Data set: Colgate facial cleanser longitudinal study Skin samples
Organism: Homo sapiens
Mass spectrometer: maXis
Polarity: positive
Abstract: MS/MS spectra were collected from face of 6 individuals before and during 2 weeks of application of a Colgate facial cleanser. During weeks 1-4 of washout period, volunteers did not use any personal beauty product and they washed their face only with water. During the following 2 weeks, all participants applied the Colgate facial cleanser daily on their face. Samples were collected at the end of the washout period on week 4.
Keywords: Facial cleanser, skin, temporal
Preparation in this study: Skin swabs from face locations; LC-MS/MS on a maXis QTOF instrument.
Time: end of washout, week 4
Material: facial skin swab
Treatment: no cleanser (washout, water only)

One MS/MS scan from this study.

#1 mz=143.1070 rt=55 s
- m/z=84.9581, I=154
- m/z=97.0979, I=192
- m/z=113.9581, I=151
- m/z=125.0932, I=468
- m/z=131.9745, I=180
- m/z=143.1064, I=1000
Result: Tentative composition C8H15O2+. This scan alone may not settle the call.
